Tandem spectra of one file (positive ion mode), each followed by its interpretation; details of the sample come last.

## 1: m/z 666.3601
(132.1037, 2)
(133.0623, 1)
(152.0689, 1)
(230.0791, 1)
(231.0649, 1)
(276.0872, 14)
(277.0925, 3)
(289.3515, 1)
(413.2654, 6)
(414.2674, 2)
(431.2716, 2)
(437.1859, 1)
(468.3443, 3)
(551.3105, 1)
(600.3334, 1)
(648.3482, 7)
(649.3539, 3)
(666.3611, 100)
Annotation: Candidate ion formulas, none certain: C33H52N3O11+ (score 0.16, explains 85%). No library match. Retention 5.8 min.

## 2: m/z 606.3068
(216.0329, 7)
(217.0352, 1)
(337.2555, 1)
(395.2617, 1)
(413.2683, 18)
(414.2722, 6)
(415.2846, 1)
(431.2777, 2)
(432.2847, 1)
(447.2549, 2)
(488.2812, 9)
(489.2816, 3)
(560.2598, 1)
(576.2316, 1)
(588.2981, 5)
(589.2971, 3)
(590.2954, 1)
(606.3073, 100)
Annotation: Best ion formula, uncertain: C30H49NNaO8S+. Retention 5.9 min.
Peaks: m/z 606.3073 C30H49NNaO8S+ (precursor); m/z 588.2981 C30H47NNaO7S+

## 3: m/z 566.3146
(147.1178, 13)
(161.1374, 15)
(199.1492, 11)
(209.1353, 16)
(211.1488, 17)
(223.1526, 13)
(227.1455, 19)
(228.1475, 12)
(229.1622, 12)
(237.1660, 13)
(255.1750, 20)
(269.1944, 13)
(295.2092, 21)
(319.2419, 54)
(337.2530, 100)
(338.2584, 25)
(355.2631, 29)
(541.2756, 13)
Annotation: Best ion formula, uncertain: C30H48NO7S+. Retention 5.9 min.
Peaks: m/z 355.2631 C24H35O2+; m/z 337.2530 C24H33O+; m/z 319.2419 C24H31+; m/z 255.1750 C18H23O+; m/z 237.1660 C18H21+; m/z 227.1455 C16H19O+; m/z 223.1526 C14H23S+; m/z 211.1488 C16H19+; m/z 209.1353 C16H17+; m/z 199.1492 C15H19+; m/z 161.1374 C9H21S+; m/z 147.1178 C11H15+

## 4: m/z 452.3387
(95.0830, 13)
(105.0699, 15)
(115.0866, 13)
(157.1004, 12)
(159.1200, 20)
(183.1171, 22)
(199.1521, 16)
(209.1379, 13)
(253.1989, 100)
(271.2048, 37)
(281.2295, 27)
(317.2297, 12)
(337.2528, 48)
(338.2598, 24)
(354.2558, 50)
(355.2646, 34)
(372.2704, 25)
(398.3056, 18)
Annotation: Best ion formula, uncertain: C26H46NO5+. Retention 5.9 min.

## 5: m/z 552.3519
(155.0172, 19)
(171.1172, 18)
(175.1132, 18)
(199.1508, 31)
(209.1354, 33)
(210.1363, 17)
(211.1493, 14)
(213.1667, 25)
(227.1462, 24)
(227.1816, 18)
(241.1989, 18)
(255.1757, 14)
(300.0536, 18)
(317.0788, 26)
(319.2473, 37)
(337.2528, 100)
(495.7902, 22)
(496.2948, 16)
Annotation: Neutral losses: C4H8 to 496.2948. Formula: undetermined. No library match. Retention 5.9 min.

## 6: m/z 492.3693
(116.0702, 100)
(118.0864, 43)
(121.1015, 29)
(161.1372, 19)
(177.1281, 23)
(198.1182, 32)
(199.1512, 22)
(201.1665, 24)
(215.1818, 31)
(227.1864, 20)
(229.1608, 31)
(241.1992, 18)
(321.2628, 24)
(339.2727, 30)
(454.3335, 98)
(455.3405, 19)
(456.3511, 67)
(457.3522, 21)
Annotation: Likely Val-UDCA, CC(C)C(NC(=O)CCC(C)C1CCC2C3C(O)CC4CC(O)CCC4(C)C3CCC12C)C(=O)O or a close isomer (C29H49NO5, [M+H]+). Likely class: Steroids and steroid derivatives. Retention 6.0 min.
Peaks: m/z 456.3511 C29H46NO3+; m/z 229.1608 C16H21O+; m/z 215.1818 C16H23+; m/z 201.1665 C15H21+; m/z 199.1512 C15H19+; m/z 177.1281 C12H17O+; m/z 121.1015 C9H13+; m/z 118.0864 C5H12NO2+; m/z 116.0702 C5H10NO2+

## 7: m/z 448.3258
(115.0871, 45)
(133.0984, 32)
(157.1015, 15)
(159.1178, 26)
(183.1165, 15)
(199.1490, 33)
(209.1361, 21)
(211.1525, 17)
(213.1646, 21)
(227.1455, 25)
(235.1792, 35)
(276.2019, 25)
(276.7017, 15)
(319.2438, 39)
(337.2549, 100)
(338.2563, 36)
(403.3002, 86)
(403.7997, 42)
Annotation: Low-mass fragments fit 159.1178 C12H15+, 115.0871 C5H11N2O+. Formula: undetermined. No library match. Retention 6.0 min.

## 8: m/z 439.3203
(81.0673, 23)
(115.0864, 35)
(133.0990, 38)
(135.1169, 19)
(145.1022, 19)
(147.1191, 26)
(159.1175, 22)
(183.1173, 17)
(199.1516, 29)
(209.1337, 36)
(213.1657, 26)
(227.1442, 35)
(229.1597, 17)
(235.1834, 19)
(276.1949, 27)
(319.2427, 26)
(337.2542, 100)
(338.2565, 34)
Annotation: Best ion formula, uncertain: C29H43O3+. Retention 6.0 min.
Peaks: m/z 337.2542 C24H33O+; m/z 319.2427 C24H31+; m/z 229.1597 C16H21O+; m/z 227.1442 C16H19O+; m/z 213.1657 C16H21+; m/z 209.1337 C16H17+; m/z 183.1173 C14H15+; m/z 159.1175 C12H15+; m/z 147.1191 C11H15+; m/z 145.1022 C11H13+; m/z 135.1169 C10H15+

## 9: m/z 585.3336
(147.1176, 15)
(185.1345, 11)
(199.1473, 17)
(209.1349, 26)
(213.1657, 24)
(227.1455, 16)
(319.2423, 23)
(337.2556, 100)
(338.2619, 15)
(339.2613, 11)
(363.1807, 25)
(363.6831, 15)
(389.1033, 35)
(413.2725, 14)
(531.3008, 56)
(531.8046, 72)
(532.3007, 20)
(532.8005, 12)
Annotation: Formula: undetermined. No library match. Retention 6.2 min.

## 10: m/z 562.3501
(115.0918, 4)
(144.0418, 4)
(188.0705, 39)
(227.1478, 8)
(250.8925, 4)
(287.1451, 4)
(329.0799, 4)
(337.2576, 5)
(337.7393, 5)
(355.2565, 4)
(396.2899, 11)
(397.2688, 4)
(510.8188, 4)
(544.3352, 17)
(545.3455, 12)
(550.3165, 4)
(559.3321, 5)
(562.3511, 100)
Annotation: Best ion formula, uncertain: C33H49NNaO5+. This scan alone may not settle the call. Retention 6.3 min.
Peaks: m/z 562.3511 C33H49NNaO5+ (precursor); m/z 337.2576 C24H33O+; m/z 144.0418 C7H7NNaO+
Structure candidates for C33H49NO5 [M+Na]+, most likely first: Phenylalanine conjugated chenodeoxycholic acid, CC(CCC(=O)NC(Cc1ccccc1)C(=O)O)C1CCC2C3C(O)CC4CC(O)CCC4(C)C3CCC12C: 0.17; CC(CCC(=O)NC(CC(=O)O)c1ccccc1)C1CCC2C3C(O)CC4CC(O)CCC4(C)C3CCC12C: 0.09; not listed: 0.74

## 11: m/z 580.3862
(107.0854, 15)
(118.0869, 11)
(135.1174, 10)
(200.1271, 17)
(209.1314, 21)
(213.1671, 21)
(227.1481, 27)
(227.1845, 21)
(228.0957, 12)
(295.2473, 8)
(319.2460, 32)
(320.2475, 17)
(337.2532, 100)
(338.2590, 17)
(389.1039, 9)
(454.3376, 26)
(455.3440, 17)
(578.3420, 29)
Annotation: Best ion formula, uncertain: C32H54NO8+. This scan alone may not settle the call. Retention 6.3 min.

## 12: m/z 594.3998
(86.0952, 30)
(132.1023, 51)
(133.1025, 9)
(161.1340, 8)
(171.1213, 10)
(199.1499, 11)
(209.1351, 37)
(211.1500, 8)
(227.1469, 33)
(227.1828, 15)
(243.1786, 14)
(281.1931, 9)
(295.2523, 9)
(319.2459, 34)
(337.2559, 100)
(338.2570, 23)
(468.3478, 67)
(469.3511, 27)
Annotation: Low-mass fragments fit 161.1340 C12H17+, 133.1025 C10H13+. Formula: undetermined. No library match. Retention 6.4 min.

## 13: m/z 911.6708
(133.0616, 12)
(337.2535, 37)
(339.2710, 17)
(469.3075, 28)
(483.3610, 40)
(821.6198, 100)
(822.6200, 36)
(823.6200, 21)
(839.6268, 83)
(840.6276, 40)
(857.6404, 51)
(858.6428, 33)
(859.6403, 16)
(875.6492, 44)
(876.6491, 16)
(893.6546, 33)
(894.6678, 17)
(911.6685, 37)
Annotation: Neutral losses: 2 H2O to 875.6492, 3 H2O to 857.6404. Formula: undetermined. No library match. Retention 6.5 min.

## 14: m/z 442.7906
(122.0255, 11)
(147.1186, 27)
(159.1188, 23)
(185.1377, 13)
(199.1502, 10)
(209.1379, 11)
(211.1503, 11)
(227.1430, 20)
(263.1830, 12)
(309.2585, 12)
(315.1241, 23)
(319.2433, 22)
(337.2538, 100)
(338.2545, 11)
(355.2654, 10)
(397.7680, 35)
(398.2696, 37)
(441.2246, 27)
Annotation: Low-mass fragments fit 159.1188 C12H15+, 147.1186 C11H15+. Formula: undetermined. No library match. Retention 6.5 min.

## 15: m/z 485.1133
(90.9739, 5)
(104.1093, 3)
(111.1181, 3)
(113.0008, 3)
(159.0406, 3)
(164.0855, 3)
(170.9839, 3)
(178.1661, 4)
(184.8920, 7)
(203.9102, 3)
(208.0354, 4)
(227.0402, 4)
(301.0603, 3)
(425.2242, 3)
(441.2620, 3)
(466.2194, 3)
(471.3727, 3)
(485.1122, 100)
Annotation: Best ion formula, uncertain: C23H21F3N2NaO3S+. This ion alone may not settle the call. Retention 6.8 min.

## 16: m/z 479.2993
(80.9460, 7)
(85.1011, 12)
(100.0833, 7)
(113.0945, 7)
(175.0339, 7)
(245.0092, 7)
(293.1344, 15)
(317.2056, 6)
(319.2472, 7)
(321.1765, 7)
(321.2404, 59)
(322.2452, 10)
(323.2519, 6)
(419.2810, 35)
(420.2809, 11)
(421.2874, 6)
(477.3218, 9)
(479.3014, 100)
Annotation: Ion C25H44NaO7+, likely [M+Na]+ of C25H44O7; structure open. This scan alone may not settle the call. Retention 6.9 min.
Peaks: m/z 479.3014 C25H44NaO7+ (precursor); m/z 419.2810 C23H40NaO5+; m/z 321.2404 C18H34NaO3+; m/z 319.2472 C24H31+; m/z 85.1011 C6H13+

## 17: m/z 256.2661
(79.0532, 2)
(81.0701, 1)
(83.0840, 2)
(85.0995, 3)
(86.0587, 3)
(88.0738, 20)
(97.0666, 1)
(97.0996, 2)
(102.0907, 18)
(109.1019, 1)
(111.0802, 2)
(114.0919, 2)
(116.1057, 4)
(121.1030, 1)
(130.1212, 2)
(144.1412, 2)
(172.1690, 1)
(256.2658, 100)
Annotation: Best ion formula, uncertain: C16H34NO+. This scan alone may not settle the call. Retention 7.0 min.

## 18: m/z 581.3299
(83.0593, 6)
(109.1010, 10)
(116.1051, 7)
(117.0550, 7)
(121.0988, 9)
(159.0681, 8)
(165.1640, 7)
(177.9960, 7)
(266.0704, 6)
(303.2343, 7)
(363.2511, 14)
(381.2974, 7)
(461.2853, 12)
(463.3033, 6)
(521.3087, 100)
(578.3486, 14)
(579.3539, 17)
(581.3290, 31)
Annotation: Ion C29H50NaO10+, likely [M+Na]+ of C29H50O10; structure open. This scan alone may not settle the call. Retention 7.0 min.
Peaks: m/z 581.3290 C29H50NaO10+ (precursor); m/z 521.3087 C27H46NaO8+; m/z 463.3033 C25H44NaO6+; m/z 381.2974 C21H42NaO4+; m/z 363.2511 C20H36NaO4+; m/z 117.0550 C5H9O3+; m/z 109.1010 C8H13+

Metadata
MS platform: maXis
Study design: Synthetic mixtures of conjugated bile acids were made by coupling bile acids with amino acids and analysed by LC-MS/MS to build reference spectra. These standards support reverse metabolomics searches of public data. There are no biological groups to compare.
Run details: material: synthetic conjugated bile acid mixture (bile acids CA, CDCA, DCA, HDCA, UDCA, muricholic acids with amino acids); run type: standard; method: maXis Q-ToF LC-MS/MS
Study: Synthetic Conjugated Bile Acid Mixtures qtof
